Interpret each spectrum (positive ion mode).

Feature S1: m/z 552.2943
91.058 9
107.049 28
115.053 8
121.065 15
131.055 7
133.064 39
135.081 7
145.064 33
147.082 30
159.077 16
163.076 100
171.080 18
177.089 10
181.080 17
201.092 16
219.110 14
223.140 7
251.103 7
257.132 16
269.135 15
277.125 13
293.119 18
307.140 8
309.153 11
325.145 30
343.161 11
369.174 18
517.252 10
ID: Tentative composition C32H42NO7+. Retention time: 7.0 min.
Assigned peaks: 343.161 C16H25NO7+•; 325.145 C20H21O4+; 293.119 C19H17O3+; 257.132 C20H17+; 201.092 C13H13O2+; 171.080 C12H11O+; 163.076 C10H11O2+; 145.064 C10H9O+; 135.081 C9H11O+; 133.064 C9H9O+; 121.065 C8H9O+; 115.053 C9H7+; 107.049 C7H7O+

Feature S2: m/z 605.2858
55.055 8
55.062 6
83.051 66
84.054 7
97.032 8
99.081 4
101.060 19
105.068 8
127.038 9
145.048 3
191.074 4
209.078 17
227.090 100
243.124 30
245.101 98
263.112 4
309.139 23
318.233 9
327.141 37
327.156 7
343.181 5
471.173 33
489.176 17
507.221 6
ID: By mass alone: 101.060 C5H9O2+, 55.055 C4H7+. Retention time: 7.0 min.

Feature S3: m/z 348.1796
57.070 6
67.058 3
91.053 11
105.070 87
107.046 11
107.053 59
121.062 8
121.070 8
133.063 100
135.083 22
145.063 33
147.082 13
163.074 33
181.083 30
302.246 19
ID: Tentative composition C19H26NO5+. This ion alone may not settle the call. Much of the strong signal is not assigned to this ion. Retention time: 7.0 min.

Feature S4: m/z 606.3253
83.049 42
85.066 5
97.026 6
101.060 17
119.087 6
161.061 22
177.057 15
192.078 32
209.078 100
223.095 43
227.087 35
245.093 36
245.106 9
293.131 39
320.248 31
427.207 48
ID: The ion is C32H48NO10+. This scan alone may not settle the call. Retention time: 7.0 min.

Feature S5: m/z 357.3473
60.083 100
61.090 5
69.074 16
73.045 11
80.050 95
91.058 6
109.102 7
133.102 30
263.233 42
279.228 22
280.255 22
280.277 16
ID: Tentative composition C21H45N2O2+. This scan alone may not settle the call. Much of the strong signal is not assigned to this ion. Retention time: 7.0 min.

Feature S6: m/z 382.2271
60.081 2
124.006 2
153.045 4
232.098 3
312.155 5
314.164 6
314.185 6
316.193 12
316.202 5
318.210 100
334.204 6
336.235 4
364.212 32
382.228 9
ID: Tentative composition C17H36NO6S+. Retention time: 7.0 min.
Assigned peaks: 382.228 precursor; 334.204 C16H32NO4S+ (CH4O2 lost); 318.210 C16H32NO3S+ (CH2O2 + H2O lost); 316.193 C16H30NO3S+ (CH6O3 lost); 314.164 C12H28NO6S+ (C5H8 lost)

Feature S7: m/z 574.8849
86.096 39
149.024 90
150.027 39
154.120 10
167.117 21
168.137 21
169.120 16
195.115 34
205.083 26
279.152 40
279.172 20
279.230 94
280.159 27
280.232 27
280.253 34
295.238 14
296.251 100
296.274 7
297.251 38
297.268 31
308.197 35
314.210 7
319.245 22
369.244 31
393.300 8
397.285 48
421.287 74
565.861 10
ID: By mass alone: 86.096 C5H12N+. Commonly read as 86.096 (leucine or isoleucine immonium), though other structures fit. Retention time: 7.0 min.

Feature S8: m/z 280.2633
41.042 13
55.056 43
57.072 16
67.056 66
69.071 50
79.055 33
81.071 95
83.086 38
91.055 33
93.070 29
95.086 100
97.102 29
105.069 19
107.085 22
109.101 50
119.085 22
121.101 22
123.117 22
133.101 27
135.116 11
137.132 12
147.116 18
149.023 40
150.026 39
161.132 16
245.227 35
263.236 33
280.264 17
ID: The ion is C18H34NO+. Retention time: 7.0 min.
Assigned peaks: 280.264 precursor; 263.236 C18H31O+ (NH3 lost); 245.227 C18H29+ (H2O + NH3 lost); 147.116 C11H15+; 137.132 C10H17+; 133.101 C10H13+; 123.117 C9H15+; 121.101 C9H13+; 119.085 C9H11+; 109.101 C8H13+; 107.085 C8H11+; 105.069 C8H9+; 97.102 C7H13+; 95.086 C7H11+; 93.070 C7H9+; 91.055 C7H7+; 83.086 C6H11+; 81.071 C6H9+; 79.055 C6H7+

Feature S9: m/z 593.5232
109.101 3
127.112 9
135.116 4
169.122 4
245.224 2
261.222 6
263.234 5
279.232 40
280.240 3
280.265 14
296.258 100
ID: Tentative formulas, best first: C36H69N2O4+ (90% of fragment height). Retention time: 7.0 min.

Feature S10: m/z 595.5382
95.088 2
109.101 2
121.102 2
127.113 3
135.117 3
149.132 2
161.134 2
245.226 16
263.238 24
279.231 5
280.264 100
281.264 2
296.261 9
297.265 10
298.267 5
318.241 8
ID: Tentative composition C36H71N2O4+. Retention time: 7.0 min.
Assigned peaks: 318.241 C20H32NO2+; 296.261 C18H34NO2+; 280.264 C18H34NO+; 279.231 C18H31O2+; 263.238 C18H31O+; 245.226 C18H29+

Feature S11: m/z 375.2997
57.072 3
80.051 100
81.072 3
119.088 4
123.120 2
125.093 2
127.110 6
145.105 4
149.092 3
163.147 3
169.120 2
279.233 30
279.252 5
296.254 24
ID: Tentative formulas, best first: C23H39N2O2+ (39% of fragment height). By mass alone: 80.051 C5H6N+. Retention time: 7.0 min.

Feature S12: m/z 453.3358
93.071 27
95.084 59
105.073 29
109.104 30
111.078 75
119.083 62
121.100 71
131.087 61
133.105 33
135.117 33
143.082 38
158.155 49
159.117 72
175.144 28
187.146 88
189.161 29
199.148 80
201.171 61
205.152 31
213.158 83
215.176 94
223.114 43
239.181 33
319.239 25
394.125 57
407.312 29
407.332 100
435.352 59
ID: Neutral losses: CH2O2 to 407.332. By mass alone: 159.117 C12H15+, 158.155 C9H20NO+, 135.117 C10H15+, 93.071 C7H9+. Retention time: 7.0 min.

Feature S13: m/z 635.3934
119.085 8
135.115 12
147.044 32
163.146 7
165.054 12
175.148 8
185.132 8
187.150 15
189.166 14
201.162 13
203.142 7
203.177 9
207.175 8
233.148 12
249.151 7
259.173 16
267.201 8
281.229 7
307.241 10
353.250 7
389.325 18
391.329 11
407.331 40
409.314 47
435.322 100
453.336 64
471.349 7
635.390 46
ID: Ion C39H55O7+, likely [M+H]+ of C39H54O7; structure open. Retention time: 7.0 min.
Assigned peaks: 635.390 precursor; 471.349 C30H47O4+; 453.336 C30H45O3+; 409.314 C21H45O7+; 407.331 C29H43O+; 389.325 C22H45O5+; 353.250 C24H33O2+; 307.241 C23H31+; 207.175 C14H23O+; 203.142 C14H19O+; 185.132 C14H17+; 175.148 C13H19+; 165.054 C9H9O3+; 147.044 C9H7O2+; 119.085 C9H11+

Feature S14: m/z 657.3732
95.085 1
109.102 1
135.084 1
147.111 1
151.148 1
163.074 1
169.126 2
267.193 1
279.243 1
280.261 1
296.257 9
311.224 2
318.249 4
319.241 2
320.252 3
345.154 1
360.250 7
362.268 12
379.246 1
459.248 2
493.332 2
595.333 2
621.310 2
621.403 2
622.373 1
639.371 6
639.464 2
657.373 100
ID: The ion is C39H54NaO7+. This ion alone may not settle the call. Retention time: 7.0 min.

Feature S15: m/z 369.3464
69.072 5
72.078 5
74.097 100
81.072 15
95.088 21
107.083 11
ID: Tentative formulas, best first: C22H45N2O2+ (38% of fragment height). By mass alone: 74.097 C4H12N+. Retention time: 7.0 min.

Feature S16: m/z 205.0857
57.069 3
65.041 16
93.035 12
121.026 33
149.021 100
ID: The ion is C12H13O3+. This scan alone may not settle the call. Much of the strong signal is not assigned to this ion. Retention time: 7.0 min.

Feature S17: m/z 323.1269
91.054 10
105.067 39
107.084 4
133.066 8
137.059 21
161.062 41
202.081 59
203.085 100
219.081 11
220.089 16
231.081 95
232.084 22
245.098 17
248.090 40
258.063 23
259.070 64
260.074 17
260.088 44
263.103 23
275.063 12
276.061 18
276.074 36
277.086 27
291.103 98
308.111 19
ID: Neutral losses: C2H6O to 277.086. By mass alone: 91.054 C7H7+. Retention time: 7.0 min.

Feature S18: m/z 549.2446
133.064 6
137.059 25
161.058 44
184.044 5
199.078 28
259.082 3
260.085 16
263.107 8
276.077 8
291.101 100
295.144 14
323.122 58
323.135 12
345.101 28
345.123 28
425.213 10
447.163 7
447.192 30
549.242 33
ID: Tentatively COc1cc(C2Oc3c(OC)cc(C=CCOC(=O)CC(C)C)cc3C2COC(=O)CC(C)C)ccc1O (C30H38O8, [M+Na]+). Class: 2-arylbenzofuran flavonoids. This scan alone may not settle the call. Retention time: 7.0 min.
Structure candidates for C30H38O8 [M+Na]+, most likely first: 0.68 COc1cc(C2Oc3c(OC)cc(C=CCOC(=O)CC(C)C)cc3C2COC(=O)CC(C)C)ccc1O; 0.32 none of these
Assigned peaks: 549.242 precursor; 263.107 C18H15O2+; 161.058 C8H10NaO2+; 137.059 C8H9O2+

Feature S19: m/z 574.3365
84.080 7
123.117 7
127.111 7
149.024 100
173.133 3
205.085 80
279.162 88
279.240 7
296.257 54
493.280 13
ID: Tentative composition C32H48NO8+. This ion alone may not settle the call. Retention time: 7.1 min.
Assigned peaks: 493.280 C27H41O8+ (C5H7N lost); 296.257 C18H34NO2+; 279.162 C19H21NO+•; 205.085 C12H13O3+; 149.024 C8H5O3+; 127.111 C8H15O+; 123.117 C9H15+

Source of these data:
Source given for the study: unidentified soil organisms
MS platform: TripleTOF 5600
Sample: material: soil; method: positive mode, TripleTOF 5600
Dataset: Nitrogen deposition soil samples
Tags: untargeted soil metabolomics
